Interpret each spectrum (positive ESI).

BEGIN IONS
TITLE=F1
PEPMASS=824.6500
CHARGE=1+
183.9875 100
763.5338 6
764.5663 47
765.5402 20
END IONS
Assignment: Best ion formula, uncertain: C48H91NO7P+. This scan alone may not settle the call. Retention 1379 s.

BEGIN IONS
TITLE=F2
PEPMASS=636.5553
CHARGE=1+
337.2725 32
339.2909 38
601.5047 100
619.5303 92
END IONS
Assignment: Best ion formula, uncertain: C39H74NO5+. This scan alone may not settle the call. Retention 1349 s.

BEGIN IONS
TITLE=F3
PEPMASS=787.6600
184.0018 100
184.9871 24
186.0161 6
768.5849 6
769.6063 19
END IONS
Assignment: Best ion formula, uncertain: C45H90N2O6P+. What was isolated is the M+2 isotope of that ion. Retention 1347 s.

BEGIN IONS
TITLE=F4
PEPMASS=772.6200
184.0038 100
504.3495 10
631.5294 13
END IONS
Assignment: Best ion formula, uncertain: C44H87NO7P+. Retention 1367 s.

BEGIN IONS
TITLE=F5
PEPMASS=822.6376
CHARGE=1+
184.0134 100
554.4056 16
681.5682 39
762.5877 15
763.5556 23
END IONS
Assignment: Best ion formula, uncertain: C48H89NO7P+. This scan alone may not settle the call. Retention 1353 s.

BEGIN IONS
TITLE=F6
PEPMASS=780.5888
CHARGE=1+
389.3231 42
392.2784 100 C23H38NO4+
639.5467 5 C39H76O4P+
762.5627 12
END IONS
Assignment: Best ion formula, uncertain: C45H83NO7P+. Retention 1366 s.

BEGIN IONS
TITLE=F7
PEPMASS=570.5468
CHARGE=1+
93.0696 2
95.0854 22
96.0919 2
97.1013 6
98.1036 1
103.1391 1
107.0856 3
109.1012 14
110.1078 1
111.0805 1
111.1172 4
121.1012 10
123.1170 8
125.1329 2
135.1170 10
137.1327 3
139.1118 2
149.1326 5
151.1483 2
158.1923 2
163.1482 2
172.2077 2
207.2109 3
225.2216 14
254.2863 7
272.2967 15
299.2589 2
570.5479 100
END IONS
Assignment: Fragments with one fitting formula: 163.1482 C12H19+, 151.1483 C11H19+, 149.1326 C11H17+, 139.1118 C9H15O+, 137.1327 C10H17+, 135.1170 C10H15+, 125.1329 C9H17+, 123.1170 C9H15+, 121.1012 C9H13+, 111.1172 C8H15+, 111.0805 C7H11O+, 109.1012 C8H13+, 107.0856 C8H11+, 97.1013 C7H13+, 95.0854 C7H11+, 93.0696 C7H9+. Retention 1360 s.

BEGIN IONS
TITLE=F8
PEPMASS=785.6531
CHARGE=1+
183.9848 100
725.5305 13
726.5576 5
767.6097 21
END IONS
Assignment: Best ion formula, uncertain: C45H90N2O6P+. This scan alone may not settle the call. Some main peaks are unassigned, so the spectrum may be mixed. Retention 1360 s.

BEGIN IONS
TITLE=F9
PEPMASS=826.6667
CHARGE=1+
184.0391 100 C11H6NO2+
796.4447 19
797.2670 14
END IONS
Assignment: Likely the lipid PC O-40:3 (C48H92NO7P, [M+H]+). This scan alone may not settle the call. Retention 1391 s.

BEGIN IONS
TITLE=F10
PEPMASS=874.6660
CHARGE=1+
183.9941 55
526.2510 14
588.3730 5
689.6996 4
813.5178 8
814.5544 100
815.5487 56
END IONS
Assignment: Best ion formula, uncertain: C52H93NO7P+. This scan alone may not settle the call. Some main peaks are unassigned, so the spectrum may be mixed. Retention 1379 s.

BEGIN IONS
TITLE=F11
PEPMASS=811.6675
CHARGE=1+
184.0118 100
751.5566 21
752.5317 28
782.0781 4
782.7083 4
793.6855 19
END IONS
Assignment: Best ion formula, uncertain: C47H92N2O6P+. This scan alone may not settle the call. Retention 1364 s.

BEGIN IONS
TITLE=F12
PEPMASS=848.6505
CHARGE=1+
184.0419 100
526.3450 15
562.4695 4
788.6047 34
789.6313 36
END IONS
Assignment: Best ion formula, uncertain: C50H91NO7P+. This scan alone may not settle the call. Retention 1369 s.

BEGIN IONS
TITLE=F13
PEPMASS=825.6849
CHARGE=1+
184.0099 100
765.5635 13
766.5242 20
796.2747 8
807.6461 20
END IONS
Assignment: Best ion formula, uncertain: C48H94N2O6P+. This scan alone may not settle the call. Retention 1373 s.

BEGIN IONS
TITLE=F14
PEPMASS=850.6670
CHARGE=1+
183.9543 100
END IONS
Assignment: Ion formula C50H93NO7P+; adduct and structure open. This scan alone may not settle the call. Retention 1377 s.

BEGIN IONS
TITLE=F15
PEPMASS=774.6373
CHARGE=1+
183.9651 100 C2H3NO7P+
184.9396 11
END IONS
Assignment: Likely the lipid PC O-36:1 (C44H88NO7P, [M+H]+). This scan alone may not settle the call. Retention 1383 s.

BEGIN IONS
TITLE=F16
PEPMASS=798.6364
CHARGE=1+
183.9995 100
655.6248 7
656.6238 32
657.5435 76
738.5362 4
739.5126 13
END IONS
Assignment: Best ion formula, uncertain: C46H89NO7P+. This scan alone may not settle the call. Retention 1349 s.

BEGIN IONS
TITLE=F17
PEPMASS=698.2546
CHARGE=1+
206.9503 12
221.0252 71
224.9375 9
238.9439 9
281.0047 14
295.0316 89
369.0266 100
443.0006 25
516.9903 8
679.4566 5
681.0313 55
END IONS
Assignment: Reads as siloxane background ion. This scan alone may not settle the call. Retention 1389 s.

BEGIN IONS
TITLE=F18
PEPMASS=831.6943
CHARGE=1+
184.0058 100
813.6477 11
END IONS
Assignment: Best ion formula, uncertain: C47H96N2O7P+. This scan alone may not settle the call. Retention 1358 s.

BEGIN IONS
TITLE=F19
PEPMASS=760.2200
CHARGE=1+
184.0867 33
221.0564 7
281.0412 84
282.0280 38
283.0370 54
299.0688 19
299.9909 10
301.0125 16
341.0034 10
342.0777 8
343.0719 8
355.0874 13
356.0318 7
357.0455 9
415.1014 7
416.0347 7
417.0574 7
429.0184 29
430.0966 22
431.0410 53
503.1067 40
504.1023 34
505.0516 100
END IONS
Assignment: Reads as siloxane background ion. This scan alone may not settle the call. Retention 1362 s.

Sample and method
Organism: Homo sapiens
Instrument: LTQ Velos ETD
Material: blood plasma
Method: LC-MS/MS lipidomics, positive mode
Clinical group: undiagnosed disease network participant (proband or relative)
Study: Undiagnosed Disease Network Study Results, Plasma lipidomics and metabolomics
